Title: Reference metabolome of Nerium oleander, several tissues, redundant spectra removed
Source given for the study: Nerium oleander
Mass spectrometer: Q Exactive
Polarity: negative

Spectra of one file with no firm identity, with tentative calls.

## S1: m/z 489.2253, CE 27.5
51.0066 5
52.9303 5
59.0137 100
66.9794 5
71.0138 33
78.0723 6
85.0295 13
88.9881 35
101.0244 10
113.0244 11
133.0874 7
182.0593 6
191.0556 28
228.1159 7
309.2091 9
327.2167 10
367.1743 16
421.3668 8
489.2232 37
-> Low-mass fragments fit 133.0874 C6H13O3-, 113.0244 C5H5O3-, 101.0244 C4H5O3-, 85.0295 C4H5O2-, 71.0138 C3H3O2-, 59.0137 C2H3O2-.

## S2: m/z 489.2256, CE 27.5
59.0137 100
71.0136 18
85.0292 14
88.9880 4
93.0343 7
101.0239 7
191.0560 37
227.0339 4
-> Low-mass fragments fit 101.0239 C4H5O3-, 93.0343 C6H5O-, 85.0292 C4H5O2-, 71.0136 C3H3O2-, 59.0137 C2H3O2-.

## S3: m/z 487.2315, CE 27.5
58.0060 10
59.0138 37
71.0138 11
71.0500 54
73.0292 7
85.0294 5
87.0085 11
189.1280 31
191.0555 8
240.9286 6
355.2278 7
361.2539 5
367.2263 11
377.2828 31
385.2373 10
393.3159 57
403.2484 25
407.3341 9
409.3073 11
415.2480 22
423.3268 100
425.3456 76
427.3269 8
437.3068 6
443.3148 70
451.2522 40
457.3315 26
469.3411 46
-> Low-mass fragments fit 87.0085 C3H3O3-, 85.0294 C4H5O2-, 73.0292 C3H5O2-, 71.0500 C4H7O-, 71.0138 C3H3O2-, 59.0138 C2H3O2-.

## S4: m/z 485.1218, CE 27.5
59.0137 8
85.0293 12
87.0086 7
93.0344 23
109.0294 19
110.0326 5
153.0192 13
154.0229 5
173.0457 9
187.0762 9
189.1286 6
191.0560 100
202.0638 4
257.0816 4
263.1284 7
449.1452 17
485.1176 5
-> Tentative composition C22H26ClO10-. (p = 0.63).
Annotated peaks: 485.1176 C22H26ClO10- precursor; 449.1452 C22H25O10- (HCl lost); 263.1284 C15H19O4-; 257.0816 C15H13O4-; 191.0560 C7H11O6-; 189.1286 C13H17O-; 187.0762 C12H11O2-; 173.0457 C7H9O5-; 153.0192 C7H5O4-; 109.0294 C6H5O2-; 93.0344 C6H5O-; 87.0086 C3H3O3-; 85.0293 C4H5O2-; 59.0137 C2H3O2-

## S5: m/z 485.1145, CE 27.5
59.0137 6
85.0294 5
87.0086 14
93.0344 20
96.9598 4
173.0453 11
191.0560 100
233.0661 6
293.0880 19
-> Tentative formulas, best first: C17H25O16-, score 0.75; C18H29O11S2-, score 0.17. If C17H25O16-: fragment formulas: 293.0880 C11H17O9-, 233.0661 C9H13O7-, 191.0560 C7H11O6-, 173.0453 C7H9O5-, 93.0344 C6H5O-, 87.0086 C3H3O3-, 85.0294 C4H5O2-, 59.0137 C2H3O2-.

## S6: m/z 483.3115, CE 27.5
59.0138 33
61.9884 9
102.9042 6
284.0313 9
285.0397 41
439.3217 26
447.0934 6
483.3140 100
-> Mass differences fit CO2 to 439.3217. Low-mass fragments fit 59.0138 C2H3O2-.

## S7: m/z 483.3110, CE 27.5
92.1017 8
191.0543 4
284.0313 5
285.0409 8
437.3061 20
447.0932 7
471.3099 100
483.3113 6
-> Tentative composition C30H43O5-. (p = 0.53).
Annotated peaks: 483.3113 C30H43O5- precursor; 437.3061 C29H41O3- (CH2O2 lost)

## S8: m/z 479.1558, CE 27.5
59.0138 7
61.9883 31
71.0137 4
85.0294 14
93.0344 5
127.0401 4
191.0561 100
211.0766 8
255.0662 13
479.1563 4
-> Likely metal adduct ion. (p = 0.53)

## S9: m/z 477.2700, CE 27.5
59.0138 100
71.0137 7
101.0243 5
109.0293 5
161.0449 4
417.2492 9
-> Ion C23H41O10-, likely [M+CH3COO]- of C21H38O8; structure open. Likely class: Prenol lipids. (p = 0.79).
Annotated peaks: 417.2492 C21H37O8- (C2H4O2 lost); 161.0449 C6H9O5-; 109.0293 C6H5O2-; 101.0243 C4H5O3-; 71.0137 C3H3O2-; 59.0138 C2H3O2-

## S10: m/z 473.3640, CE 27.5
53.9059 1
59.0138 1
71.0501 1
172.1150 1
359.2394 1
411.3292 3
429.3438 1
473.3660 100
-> Low-mass fragments fit 71.0501 C4H7O-, 59.0138 C2H3O2-.

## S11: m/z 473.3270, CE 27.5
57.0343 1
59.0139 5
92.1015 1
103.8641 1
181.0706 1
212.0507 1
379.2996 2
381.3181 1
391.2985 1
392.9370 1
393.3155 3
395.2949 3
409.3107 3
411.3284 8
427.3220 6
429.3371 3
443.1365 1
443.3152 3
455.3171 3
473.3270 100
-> Ion formula C29H45O5-; adduct and structure open. Likely class: Prenol lipids. (p = 0.99).
Annotated peaks: 473.3270 C29H45O5- precursor; 455.3171 C29H43O4- (H2O lost); 443.3152 C28H43O4- (CH2O lost); 429.3371 C28H45O3- (CO2 lost); 427.3220 C28H43O3- (CH2O2 lost); 409.3107 C28H41O2- (CH2O2 + H2O lost); 395.2949 C27H39O2- (C2H6O3 lost); 393.3155 C28H41O- (CH4O4 lost); 379.2996 C27H39O- (C2H6O4 lost); 59.0139 C2H3O2-; 57.0343 C3H5O-

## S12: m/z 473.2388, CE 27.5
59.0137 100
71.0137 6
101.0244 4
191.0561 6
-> Ion C23H37O10-, likely [M-H]- of C23H38O10; structure open. Likely class: Prenol lipids. (p = 0.84).
Annotated peaks: 191.0561 C7H11O6-; 101.0244 C4H5O3-; 71.0137 C3H3O2-; 59.0137 C2H3O2-

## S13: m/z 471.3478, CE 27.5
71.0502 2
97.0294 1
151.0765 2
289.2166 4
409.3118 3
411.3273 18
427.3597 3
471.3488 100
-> Tentative composition C30H47O4-. (p = 0.78).
Annotated peaks: 471.3488 C30H47O4- precursor; 411.3273 C28H43O2- (C2H4O2 lost); 409.3118 C28H41O2- (C2H6O2 lost); 289.2166 C19H29O2-; 151.0765 C9H11O2-; 97.0294 C5H5O2-; 71.0502 C4H7O-

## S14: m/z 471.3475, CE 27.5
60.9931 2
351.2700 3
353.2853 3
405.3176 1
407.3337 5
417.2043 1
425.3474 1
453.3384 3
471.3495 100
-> Ion formula C30H47O4-; adduct and structure open. Likely class: Prenol lipids. (p = 1.00).
Annotated peaks: 471.3495 C30H47O4- precursor; 453.3384 C30H45O3- (H2O lost); 353.2853 C25H37O-; 351.2700 C25H35O-; 60.9931 CHO3-

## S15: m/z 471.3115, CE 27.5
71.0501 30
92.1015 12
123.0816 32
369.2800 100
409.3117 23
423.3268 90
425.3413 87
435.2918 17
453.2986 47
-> Ion C29H43O5-, likely [M-H]- of C29H44O5; structure open.

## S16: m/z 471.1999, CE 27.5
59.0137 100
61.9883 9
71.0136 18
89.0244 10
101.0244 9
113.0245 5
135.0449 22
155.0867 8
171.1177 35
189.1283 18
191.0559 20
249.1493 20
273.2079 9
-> Low-mass fragments fit 171.1177 C13H15-, 155.0867 C12H11-, 101.0244 C4H5O3-, 89.0244 C3H5O3-, 71.0136 C3H3O2-, 59.0137 C2H3O2-. Tentative formulas, best first: C26H31O8-, score 0.21.

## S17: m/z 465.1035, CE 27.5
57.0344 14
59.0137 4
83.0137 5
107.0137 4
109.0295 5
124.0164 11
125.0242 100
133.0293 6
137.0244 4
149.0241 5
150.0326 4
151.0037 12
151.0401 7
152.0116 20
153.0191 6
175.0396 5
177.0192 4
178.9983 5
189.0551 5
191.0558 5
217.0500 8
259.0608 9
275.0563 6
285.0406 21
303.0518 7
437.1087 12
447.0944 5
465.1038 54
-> Likely O=C1c2c(O)cc(O)cc2OC(c2ccc(O)c(OC3OC(CO)C(O)C(O)C3O)c2)C1O or a close isomer (C21H22O12, [M-H]-). Likely class: Flavonoids. (p = 0.71).
Annotated peaks: 465.1038 C21H21O12- precursor; 447.0944 C21H19O11- (H2O lost); 437.1087 C20H21O11- (CO lost); 303.0518 C15H11O7-; 285.0406 C15H9O6-; 275.0563 C14H11O6-; 259.0608 C14H11O5-; 217.0500 C12H9O4-; 191.0558 C7H11O6-; 189.0551 C11H9O3-; 177.0192 C9H5O4-; 175.0396 C10H7O3-; 153.0191 C7H5O4-; 152.0116 C7H4O4-•; 151.0401 C8H7O3-; 149.0241 C8H5O3-; 137.0244 C7H5O3-; 133.0293 C8H5O2-; 125.0242 C6H5O3-; 124.0164 C6H4O3-•; 109.0295 C6H5O2-; 83.0137 C4H3O2-; 59.0137 C2H3O2-; 57.0344 C3H5O-

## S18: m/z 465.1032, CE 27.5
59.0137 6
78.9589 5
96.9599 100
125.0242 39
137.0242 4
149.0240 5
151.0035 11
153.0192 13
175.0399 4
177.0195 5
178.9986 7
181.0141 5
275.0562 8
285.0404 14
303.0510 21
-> Ion formula C21H21O12-; adduct and structure open. Much of the strong signal is not assigned to this ion.

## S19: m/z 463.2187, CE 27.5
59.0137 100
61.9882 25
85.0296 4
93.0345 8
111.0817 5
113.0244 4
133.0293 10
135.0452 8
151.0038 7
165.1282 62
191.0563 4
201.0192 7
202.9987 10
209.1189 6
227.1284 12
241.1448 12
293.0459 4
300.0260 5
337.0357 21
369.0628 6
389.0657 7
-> Tentative composition C21H35O11-. (p = 0.63).
Annotated peaks: 241.1448 C13H21O4-; 227.1284 C12H19O4-; 209.1189 C12H17O3-; 191.0563 C7H11O6-; 165.1282 C11H17O-; 135.0452 C8H7O2-; 133.0293 C8H5O2-; 113.0244 C5H5O3-; 111.0817 C7H11O-; 93.0345 C6H5O-; 85.0296 C4H5O2-; 59.0137 C2H3O2-
